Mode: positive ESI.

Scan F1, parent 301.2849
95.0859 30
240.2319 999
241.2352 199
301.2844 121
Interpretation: Likely lauramidopropyl dimethylamine oxide, CCCCCCCCCCCC(=O)NCCC[N+](C)(C)[O-] or a close isomer (C17H36N2O2, [M+H]+). Class: Fatty Acyls. Confidence 0.76. It comes off at 4.5 min.
Chance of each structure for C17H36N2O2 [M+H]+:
0.76 lauramidopropyl dimethylamine oxide, CCCCCCCCCCCC(=O)NCCC[N+](C)(C)[O-]
0.24 none of these
Peak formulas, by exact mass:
301.2844 C17H37N2O2+ (precursor)
240.2319 C15H30NO+ (C2H7NO lost)

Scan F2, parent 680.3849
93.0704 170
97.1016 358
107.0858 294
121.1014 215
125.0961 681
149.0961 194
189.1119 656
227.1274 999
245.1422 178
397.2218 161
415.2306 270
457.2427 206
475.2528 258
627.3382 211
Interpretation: Tentative composition C32H58NO14+. It comes off at 4.5 min.
Peak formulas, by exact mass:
627.3382 C32H51O12+ (2 H2O + NH3 lost)
475.2528 C23H39O10+
457.2427 C23H37O9+
397.2218 C21H33O7+
245.1422 C15H19NO2+•
227.1274 C12H19O4+
189.1119 C9H17O4+
149.0961 C10H13O+
121.1014 C9H13+
107.0858 C8H11+
97.1016 C7H13+
93.0704 C7H9+

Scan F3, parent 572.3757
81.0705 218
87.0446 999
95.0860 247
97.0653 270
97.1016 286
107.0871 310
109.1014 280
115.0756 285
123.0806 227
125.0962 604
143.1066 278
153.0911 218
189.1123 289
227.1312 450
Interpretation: Tentative composition C30H54NO9+. The call may need more than this one scan. Confidence 0.59. It comes off at 4.5 min.
Peak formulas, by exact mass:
227.1312 C15H17NO+•
189.1123 C9H17O4+
153.0911 C9H13O2+
143.1066 C8H15O2+
115.0756 C6H11O2+
109.1014 C8H13+
97.1016 C7H13+
97.0653 C6H9O+
95.0860 C7H11+
87.0446 C4H7O2+
81.0705 C6H9+

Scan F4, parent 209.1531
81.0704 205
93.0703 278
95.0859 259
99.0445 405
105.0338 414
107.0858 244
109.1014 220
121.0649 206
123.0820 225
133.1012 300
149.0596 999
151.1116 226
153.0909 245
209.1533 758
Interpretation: Likely formula C13H20O2 ([M+H]+, ion C13H21O2+). Confidence 0.82. It comes off at 4.5 min.
Chance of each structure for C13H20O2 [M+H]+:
0.06 CC(=O)C=CC12OC1(C)CCCC2(C)C
0.06 CC1=CC(=O)CC(C)(C)C1C=CC(C)O
0.88 none of these
Peak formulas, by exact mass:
209.1533 C13H21O2+ (precursor)
153.0909 C9H13O2+ (C4H8 lost)
151.1116 C10H15O+ (C3H6O lost)
133.1012 C10H13+ (C3H8O2 lost)
121.0649 C8H9O+ (C5H12O lost)
109.1014 C8H13+
107.0858 C8H11+
105.0338 C7H5O+
99.0445 C5H7O2+
95.0859 C7H11+
93.0703 C7H9+
81.0704 C6H9+

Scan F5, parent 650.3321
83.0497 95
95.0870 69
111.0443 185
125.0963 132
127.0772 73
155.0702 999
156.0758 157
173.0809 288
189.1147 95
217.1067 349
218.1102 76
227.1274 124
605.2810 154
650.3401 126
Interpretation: Low-mass fragments fit 155.0702 C8H11O3+, 111.0443 C6H7O2+, 83.0497 C5H7O+. No formula scored well. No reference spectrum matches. It comes off at 4.5 min.

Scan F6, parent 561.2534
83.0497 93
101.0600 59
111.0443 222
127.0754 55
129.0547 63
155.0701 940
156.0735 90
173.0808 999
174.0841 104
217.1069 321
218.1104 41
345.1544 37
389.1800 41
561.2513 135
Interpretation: Tentative formulas, best first: C26H41O13+ (score 0.79, explains 87%). If right, neutral C26H40O13, [M+H]+. If C26H41O13+: main product ions: 389.1800 C18H29O9+, 217.1069 C10H17O5+, 173.0808 C8H13O4+, 155.0701 C8H11O3+, 129.0547 C6H9O3+, 127.0754 C7H11O2+, 111.0443 C6H7O2+, 101.0600 C5H9O2+, 83.0497 C5H7O+. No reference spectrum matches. It comes off at 4.5 min.

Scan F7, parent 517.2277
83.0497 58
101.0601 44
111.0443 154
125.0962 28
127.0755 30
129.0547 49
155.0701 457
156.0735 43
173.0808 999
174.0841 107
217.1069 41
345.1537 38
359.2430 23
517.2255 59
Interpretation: Likely formula C24H36O12 ([M+H]+, ion C24H37O12+). Class: Carboxylic acids and derivatives. Confidence 0.81. It comes off at 4.6 min.
Chance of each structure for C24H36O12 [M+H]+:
0.20 O=C1CCCCC(=O)OCCOC(=O)CCCCC(=O)OCCOC(=O)CCCCC(=O)OCCO1 (in silico)
0.80 none of these
Peak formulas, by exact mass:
517.2255 C24H37O12+ (precursor)
217.1069 C10H17O5+
173.0808 C8H13O4+
155.0701 C8H11O3+
129.0547 C6H9O3+
111.0443 C6H7O2+
101.0601 C5H9O2+
83.0497 C5H7O+

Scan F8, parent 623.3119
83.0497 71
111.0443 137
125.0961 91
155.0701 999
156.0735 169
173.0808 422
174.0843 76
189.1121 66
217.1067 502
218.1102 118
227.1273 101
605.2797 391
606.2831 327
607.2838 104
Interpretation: Low-mass fragments fit 111.0443 C6H7O2+, 83.0497 C5H7O+. No formula scored well. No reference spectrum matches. It comes off at 4.6 min.

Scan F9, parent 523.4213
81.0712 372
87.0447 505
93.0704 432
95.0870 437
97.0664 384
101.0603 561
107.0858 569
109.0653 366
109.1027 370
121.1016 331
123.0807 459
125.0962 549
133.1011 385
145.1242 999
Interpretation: Low-mass fragments fit 133.1011 C10H13+, 121.1016 C9H13+, 109.0653 C7H9O+, 107.0858 C8H11+, 101.0603 C5H9O2+, 93.0704 C7H9+, 87.0447 C4H7O2+. No formula scored well. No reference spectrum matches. It comes off at 4.6 min.

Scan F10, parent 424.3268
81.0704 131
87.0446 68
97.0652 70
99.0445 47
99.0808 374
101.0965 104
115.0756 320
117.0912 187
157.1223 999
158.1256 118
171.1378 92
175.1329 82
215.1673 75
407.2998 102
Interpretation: Tentatively C=CCOCC(C)OCC(C)OCC(C)OCC(C)OCC(C)OCC(C)O or a related isomer (C21H42O7, [M+NH4]+). Confidence 0.50. It comes off at 4.6 min.
Chance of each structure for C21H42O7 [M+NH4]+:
0.41 C=CCOCC(C)OCC(C)OCC(C)OCC(C)OCC(C)OCC(C)O
0.59 none of these
Peak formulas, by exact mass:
407.2998 C21H43O7+ (NH3 lost)
175.1329 C9H19O3+
171.1378 C10H19O2+
157.1223 C9H17O2+
117.0912 C6H13O2+
115.0756 C6H11O2+
101.0965 C6H13O+
99.0808 C6H11O+
99.0445 C5H7O2+
97.0652 C6H9O+
87.0446 C4H7O2+
81.0704 C6H9+

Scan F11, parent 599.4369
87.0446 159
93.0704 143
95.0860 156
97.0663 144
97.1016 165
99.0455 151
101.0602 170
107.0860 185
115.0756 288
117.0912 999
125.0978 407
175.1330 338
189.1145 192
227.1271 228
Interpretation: Likely PPG (10), CC(O)COC(C)COC(C)COC(C)COC(C)COC(C)COC(C)COC(C)COC(C)COC(C)CO or a close isomer (C30H62O11, [M+H]+). Class: Organooxygen compounds. A better scan would help confirm this. Confidence 0.89. It comes off at 4.6 min.
Chance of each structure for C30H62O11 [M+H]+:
0.46 PPG (10), CC(O)COC(C)COC(C)COC(C)COC(C)COC(C)COC(C)COC(C)COC(C)COC(C)CO
0.08 CC(O)COC(C)COC(C)COC(C)COC(C)COCC(C)OCC(C)OCC(C)OCC(C)OCC(C)O
0.46 none of these
Peak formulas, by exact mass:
227.1271 C12H19O4+
175.1330 C9H19O3+
117.0912 C6H13O2+
115.0756 C6H11O2+
107.0860 C8H11+
101.0602 C5H9O2+
97.1016 C7H13+
95.0860 C7H11+
93.0704 C7H9+
87.0446 C4H7O2+

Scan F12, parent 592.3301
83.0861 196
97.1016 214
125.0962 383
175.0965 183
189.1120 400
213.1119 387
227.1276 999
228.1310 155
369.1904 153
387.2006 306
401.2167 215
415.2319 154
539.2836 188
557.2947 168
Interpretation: Tentative composition C28H50NO12+. It comes off at 4.6 min.
Peak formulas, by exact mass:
557.2947 C28H45O11+ (H2O + NH3 lost)
539.2836 C28H43O10+ (2 H2O + NH3 lost)
415.2319 C21H35O8+
401.2167 C20H33O8+
387.2006 C19H31O8+
369.1904 C19H29O7+
227.1276 C12H19O4+
213.1119 C11H17O4+
189.1120 C9H17O4+
175.0965 C8H15O4+
97.1016 C7H13+
83.0861 C6H11+

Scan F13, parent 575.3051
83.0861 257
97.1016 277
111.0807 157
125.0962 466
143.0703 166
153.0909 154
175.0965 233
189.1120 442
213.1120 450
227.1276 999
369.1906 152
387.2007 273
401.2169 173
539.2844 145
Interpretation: Tentative composition C28H47O12+. It comes off at 4.6 min.
Peak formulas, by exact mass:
539.2844 C28H43O10+ (2 H2O lost)
401.2169 C20H33O8+
387.2007 C19H31O8+
369.1906 C19H29O7+
227.1276 C12H19O4+
213.1120 C11H17O4+
189.1120 C9H17O4+
175.0965 C8H15O4+
153.0909 C9H13O2+
143.0703 C7H11O3+
111.0807 C7H11O+
97.1016 C7H13+
83.0861 C6H11+

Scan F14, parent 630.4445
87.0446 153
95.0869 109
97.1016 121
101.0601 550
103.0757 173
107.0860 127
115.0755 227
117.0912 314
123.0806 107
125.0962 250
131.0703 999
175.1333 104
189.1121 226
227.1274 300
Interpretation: Tentative composition C30H64NO12+. A better scan would help confirm this. Confidence 0.57. It comes off at 4.6 min.
Peak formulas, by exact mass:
227.1274 C12H19O4+
189.1121 C9H17O4+
175.1333 C9H19O3+
131.0703 C6H11O3+
117.0912 C6H13O2+
115.0755 C6H11O2+
107.0860 C8H11+
103.0757 C5H11O2+
101.0601 C5H9O2+
97.1016 C7H13+
87.0446 C4H7O2+

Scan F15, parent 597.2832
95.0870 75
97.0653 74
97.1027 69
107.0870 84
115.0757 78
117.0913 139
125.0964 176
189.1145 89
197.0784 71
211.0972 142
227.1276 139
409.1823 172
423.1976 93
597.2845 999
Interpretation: Low-mass fragments fit 117.0913 C6H13O2+, 115.0757 C6H11O2+, 97.0653 C6H9O+. No formula scored well. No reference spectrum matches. It comes off at 4.6 min.

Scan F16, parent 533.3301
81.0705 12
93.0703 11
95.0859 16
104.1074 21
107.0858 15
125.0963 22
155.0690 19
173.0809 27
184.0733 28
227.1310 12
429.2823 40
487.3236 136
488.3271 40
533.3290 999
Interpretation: Tentative composition C27H49O10+. A better scan would help confirm this. It comes off at 4.6 min.

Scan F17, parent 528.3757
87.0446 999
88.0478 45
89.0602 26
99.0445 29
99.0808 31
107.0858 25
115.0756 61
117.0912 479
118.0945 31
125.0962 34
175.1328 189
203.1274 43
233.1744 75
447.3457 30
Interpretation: Tentative composition C25H54NO10+. A better scan would help confirm this. Confidence 0.71. It comes off at 4.6 min.
Peak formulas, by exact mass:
233.1744 C12H25O4+
203.1274 C10H19O4+
175.1328 C9H19O3+
117.0912 C6H13O2+
115.0756 C6H11O2+
87.0446 C4H7O2+

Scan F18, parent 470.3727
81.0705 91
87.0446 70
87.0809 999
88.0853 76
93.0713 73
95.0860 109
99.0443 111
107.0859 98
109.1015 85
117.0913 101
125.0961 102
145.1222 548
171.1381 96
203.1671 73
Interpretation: Tentative formulas, best first: C29H48N3O2+ (score 0.60, explains 88%). If right, neutral C29H47N3O2, [M+H]+. If C29H48N3O2+: fragment formulas: 171.1381 C10H19O2+, 145.1222 C8H17O2+, 117.0913 C6H13O2+, 109.1015 C8H13+, 107.0859 C8H11+, 99.0443 C5H7O2+, 95.0860 C7H11+, 87.0809 C5H11O+, 87.0446 C4H7O2+, 81.0705 C6H9+. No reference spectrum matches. It comes off at 4.6 min.

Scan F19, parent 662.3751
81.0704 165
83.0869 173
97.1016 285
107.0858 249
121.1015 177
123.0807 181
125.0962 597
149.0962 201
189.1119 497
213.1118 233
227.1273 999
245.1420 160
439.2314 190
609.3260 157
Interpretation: Tentative composition C32H56NO13+. A better scan would help confirm this. Confidence 0.73. It comes off at 4.6 min.
Peak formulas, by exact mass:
609.3260 C32H49O11+ (2 H2O + NH3 lost)
439.2314 C23H35O8+
245.1420 C15H19NO2+•
227.1273 C12H19O4+
213.1118 C11H17O4+
189.1119 C9H17O4+
149.0962 C10H13O+
121.1015 C9H13+
107.0858 C8H11+
97.1016 C7H13+
81.0704 C6H9+

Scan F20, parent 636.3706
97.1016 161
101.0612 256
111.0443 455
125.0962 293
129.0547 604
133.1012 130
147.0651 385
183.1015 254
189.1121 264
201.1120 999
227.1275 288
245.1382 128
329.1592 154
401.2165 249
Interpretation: Low-mass fragments fit 133.1012 C10H13+, 129.0547 C6H9O3+, 111.0443 C6H7O2+, 97.1016 C7H13+. Tentative formulas, best first: C29H54N3O12+ (score 0.16, explains 88%); C32H55NNaO10+ (score 0.09, explains 91%). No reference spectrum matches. It comes off at 4.6 min.

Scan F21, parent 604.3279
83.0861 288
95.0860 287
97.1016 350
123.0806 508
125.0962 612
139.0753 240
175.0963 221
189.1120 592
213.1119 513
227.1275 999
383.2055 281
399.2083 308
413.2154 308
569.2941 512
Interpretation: Low-mass fragments fit 97.1016 C7H13+, 95.0860 C7H11+, 83.0861 C6H11+. No formula scored well. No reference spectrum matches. It comes off at 4.6 min.

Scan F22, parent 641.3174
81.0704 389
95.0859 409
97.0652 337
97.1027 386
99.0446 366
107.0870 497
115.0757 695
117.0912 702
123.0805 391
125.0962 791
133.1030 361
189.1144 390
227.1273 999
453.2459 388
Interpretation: Likely formula C30H50O13 ([M+Na]+, ion C30H50NaO13+). Another ion of the same compound would help confirm this. Confidence 0.73. It comes off at 4.6 min.
Peak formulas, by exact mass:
453.2459 C22H38NaO8+
227.1273 C12H19O4+
117.0912 C6H13O2+
115.0757 C6H11O2+
99.0446 C5H7O2+
97.0652 C6H9O+
95.0859 C7H11+
81.0704 C6H9+

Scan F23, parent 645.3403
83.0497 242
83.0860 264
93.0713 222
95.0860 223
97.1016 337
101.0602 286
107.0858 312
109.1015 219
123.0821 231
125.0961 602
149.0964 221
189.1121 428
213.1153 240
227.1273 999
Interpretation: Low-mass fragments fit 149.0964 C10H13O+, 109.1015 C8H13+, 107.0858 C8H11+, 101.0602 C5H9O2+, 97.1016 C7H13+, 95.0860 C7H11+, 83.0860 C6H11+, 83.0497 C5H7O+. No formula scored well. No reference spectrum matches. It comes off at 4.7 min.

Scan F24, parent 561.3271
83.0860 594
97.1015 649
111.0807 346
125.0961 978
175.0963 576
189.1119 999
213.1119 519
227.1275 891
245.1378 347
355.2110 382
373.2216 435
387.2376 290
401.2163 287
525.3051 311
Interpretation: Tentative composition C28H49O11+. It comes off at 4.7 min.
Peak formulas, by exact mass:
525.3051 C28H45O9+ (2 H2O lost)
401.2163 C20H33O8+
387.2376 C20H35O7+
373.2216 C19H33O7+
355.2110 C19H31O6+
245.1378 C12H21O5+
227.1275 C12H19O4+
213.1119 C11H17O4+
189.1119 C9H17O4+
175.0963 C8H15O4+
111.0807 C7H11O+
97.1015 C7H13+
83.0860 C6H11+

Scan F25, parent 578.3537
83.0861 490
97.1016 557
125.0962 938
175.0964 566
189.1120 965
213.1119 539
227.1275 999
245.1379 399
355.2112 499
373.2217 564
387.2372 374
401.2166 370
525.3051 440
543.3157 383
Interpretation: Tentative composition C28H52NO11+. It comes off at 4.7 min.
Peak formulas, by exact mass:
543.3157 C28H47O10+ (H2O + NH3 lost)
525.3051 C28H45O9+ (2 H2O + NH3 lost)
401.2166 C20H33O8+
387.2372 C20H35O7+
373.2217 C19H33O7+
355.2112 C19H31O6+
245.1379 C12H21O5+
227.1275 C12H19O4+
213.1119 C11H17O4+
189.1120 C9H17O4+
175.0964 C8H15O4+
97.1016 C7H13+
83.0861 C6H11+

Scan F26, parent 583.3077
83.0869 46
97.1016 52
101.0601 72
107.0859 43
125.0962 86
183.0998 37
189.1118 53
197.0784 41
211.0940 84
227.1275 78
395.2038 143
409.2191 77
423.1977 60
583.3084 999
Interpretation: Tentative composition C28H48NaO11+. Confidence 0.57. It comes off at 4.7 min.
Peak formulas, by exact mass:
583.3084 C28H48NaO11+ (precursor)
423.1977 C20H32NaO8+
409.2191 C20H34NaO7+
395.2038 C19H32NaO7+
227.1275 C12H19O4+
211.0940 C9H16NaO4+
197.0784 C8H14NaO4+
189.1118 C9H17O4+
183.0998 C8H16NaO3+
107.0859 C8H11+
101.0601 C5H9O2+
97.1016 C7H13+

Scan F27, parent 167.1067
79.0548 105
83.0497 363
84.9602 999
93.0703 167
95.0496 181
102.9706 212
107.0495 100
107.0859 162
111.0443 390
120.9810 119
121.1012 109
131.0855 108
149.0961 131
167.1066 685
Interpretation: Likely formula C10H14O2 ([M+H]+, ion C10H15O2+). Confidence 0.85. It comes off at 4.7 min.
Chance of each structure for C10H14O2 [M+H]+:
0.12 6-Pentyl-2H-pyran-2-one, CCCCCc1cccc(=O)o1
0.88 none of these
Peak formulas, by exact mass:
167.1066 C10H15O2+ (precursor)
149.0961 C10H13O+ (H2O lost)
131.0855 C10H11+ (2 H2O lost)
121.1012 C9H13+ (CH2O2 lost)
111.0443 C6H7O2+ (C4H8 lost)
107.0859 C8H11+ (C2H4O2 lost)
107.0495 C7H7O+ (C3H8O lost)
95.0496 C6H7O+ (C4H8O lost)
93.0703 C7H9+ (C3H6O2 lost)
83.0497 C5H7O+ (C5H8O lost)
79.0548 C6H7+ (C4H8O2 lost)

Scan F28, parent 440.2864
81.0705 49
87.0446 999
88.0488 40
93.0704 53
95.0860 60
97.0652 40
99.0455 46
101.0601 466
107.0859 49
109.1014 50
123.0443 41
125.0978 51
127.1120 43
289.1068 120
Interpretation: Low-mass fragments fit 109.1014 C8H13+, 101.0601 C5H9O2+, 95.0860 C7H11+, 93.0704 C7H9+, 87.0446 C4H7O2+. Tentative formulas, best first: C20H42NO9+ (score 0.27, explains 72%). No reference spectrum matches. It comes off at 4.7 min.

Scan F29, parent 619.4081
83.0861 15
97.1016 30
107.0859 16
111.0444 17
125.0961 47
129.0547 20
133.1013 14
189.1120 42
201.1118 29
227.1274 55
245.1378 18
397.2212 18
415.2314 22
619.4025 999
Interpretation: Low-mass fragments fit 133.1013 C10H13+, 129.0547 C6H9O3+, 111.0444 C6H7O2+, 107.0859 C8H11+, 97.1016 C7H13+, 83.0861 C6H11+. No formula scored well. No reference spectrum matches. It comes off at 4.7 min.

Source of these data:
Listed for the study as a whole: Homo sapiens, environmental samples
Acquired on: Orbitrap (Q-Exactive)
Preparation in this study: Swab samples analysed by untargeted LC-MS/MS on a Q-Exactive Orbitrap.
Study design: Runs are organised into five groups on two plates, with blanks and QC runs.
Material: swab
Repository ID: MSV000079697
